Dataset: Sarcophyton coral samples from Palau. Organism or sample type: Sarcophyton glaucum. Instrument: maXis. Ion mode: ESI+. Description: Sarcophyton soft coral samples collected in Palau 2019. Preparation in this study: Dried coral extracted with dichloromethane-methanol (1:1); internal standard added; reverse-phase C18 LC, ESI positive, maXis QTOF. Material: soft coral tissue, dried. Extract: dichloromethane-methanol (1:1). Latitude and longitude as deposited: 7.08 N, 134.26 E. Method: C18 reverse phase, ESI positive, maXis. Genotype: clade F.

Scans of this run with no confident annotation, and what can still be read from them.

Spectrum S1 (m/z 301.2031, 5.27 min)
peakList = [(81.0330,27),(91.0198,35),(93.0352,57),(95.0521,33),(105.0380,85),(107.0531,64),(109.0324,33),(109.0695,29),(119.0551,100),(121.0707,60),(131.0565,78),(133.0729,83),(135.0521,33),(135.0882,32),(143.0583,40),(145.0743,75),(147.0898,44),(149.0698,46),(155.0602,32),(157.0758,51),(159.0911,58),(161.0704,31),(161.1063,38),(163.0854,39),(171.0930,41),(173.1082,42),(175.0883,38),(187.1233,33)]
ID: Low-mass fragments fit 159.0911 C10H11N2+, 157.0758 C10H9N2+. Commonly read as 159.0911 (tryptophan immonium), though other structures fit. No formula scored well. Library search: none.

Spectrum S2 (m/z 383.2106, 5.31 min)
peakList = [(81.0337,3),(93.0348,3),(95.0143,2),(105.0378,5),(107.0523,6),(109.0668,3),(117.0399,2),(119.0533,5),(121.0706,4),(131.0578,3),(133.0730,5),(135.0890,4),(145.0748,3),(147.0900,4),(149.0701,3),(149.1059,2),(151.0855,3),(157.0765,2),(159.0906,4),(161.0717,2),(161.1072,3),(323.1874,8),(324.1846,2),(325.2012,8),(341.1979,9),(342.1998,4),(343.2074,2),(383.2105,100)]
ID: Low-mass fragments fit 161.1072 C10H13N2+, 157.0765 C10H9N2+, 81.0337 C5H5O+. No formula scored well. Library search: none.

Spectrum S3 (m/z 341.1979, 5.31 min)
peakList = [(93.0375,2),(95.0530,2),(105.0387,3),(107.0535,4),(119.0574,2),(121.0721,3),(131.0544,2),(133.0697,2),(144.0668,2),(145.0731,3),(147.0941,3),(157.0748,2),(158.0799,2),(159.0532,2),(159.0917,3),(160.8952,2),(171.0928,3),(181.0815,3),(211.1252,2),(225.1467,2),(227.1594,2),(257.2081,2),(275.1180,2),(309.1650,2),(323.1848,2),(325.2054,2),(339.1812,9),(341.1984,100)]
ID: Low-mass fragments fit 159.0917 C10H11N2+. Commonly read as 159.0917 (tryptophan immonium), though other structures fit. No formula scored well. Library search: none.

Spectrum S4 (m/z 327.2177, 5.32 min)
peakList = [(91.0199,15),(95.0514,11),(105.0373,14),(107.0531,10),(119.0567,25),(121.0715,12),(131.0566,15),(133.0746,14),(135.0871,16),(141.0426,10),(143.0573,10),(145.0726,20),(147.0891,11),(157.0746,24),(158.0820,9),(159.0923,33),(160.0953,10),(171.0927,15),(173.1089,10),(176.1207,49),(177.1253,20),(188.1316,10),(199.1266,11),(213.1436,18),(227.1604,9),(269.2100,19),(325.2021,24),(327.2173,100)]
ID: Low-mass fragments fit 159.0923 C10H11N2+. Commonly read as 159.0923 (tryptophan immonium), though other structures fit. No formula scored well. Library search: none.

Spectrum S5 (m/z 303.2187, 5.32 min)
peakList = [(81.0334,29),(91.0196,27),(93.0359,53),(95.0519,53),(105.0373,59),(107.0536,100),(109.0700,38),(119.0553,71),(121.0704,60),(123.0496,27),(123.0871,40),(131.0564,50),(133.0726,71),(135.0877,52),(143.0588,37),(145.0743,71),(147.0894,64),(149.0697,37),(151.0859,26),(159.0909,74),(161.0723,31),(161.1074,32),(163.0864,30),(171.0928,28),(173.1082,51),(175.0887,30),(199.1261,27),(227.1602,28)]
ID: Low-mass fragments fit 161.1074 C10H13N2+, 81.0334 C5H5O+. No formula scored well. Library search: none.

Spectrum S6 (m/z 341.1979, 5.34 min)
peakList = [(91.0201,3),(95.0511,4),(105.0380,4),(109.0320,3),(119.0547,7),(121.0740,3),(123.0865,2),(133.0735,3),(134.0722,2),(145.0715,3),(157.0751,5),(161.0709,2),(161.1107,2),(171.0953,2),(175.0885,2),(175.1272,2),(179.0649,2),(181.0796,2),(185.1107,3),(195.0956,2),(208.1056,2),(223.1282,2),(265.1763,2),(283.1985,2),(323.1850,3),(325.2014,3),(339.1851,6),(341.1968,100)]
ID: No formula scored well. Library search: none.

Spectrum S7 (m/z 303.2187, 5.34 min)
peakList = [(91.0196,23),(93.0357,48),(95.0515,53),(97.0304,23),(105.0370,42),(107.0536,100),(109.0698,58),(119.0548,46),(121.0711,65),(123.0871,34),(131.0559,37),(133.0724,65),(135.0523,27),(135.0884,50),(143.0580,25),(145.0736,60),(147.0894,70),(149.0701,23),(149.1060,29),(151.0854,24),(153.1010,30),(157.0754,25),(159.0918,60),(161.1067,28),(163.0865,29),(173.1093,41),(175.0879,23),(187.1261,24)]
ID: Low-mass fragments fit 161.1067 C10H13N2+, 159.0918 C10H11N2+, 157.0754 C10H9N2+. Commonly read as 159.0918 (tryptophan immonium), though other structures fit. No formula scored well. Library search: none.

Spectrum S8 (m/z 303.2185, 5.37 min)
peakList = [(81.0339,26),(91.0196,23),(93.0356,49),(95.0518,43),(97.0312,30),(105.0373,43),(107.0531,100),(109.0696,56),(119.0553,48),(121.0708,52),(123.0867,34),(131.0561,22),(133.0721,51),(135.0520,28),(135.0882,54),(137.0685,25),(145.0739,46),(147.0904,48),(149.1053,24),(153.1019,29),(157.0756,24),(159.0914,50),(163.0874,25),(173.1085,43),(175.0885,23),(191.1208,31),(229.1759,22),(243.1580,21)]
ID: Low-mass fragments fit 159.0914 C10H11N2+, 157.0756 C10H9N2+, 153.1019 C8H13N2O+, 81.0339 C5H5O+. Commonly read as 159.0914 (tryptophan immonium), though other structures fit. No formula scored well. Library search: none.
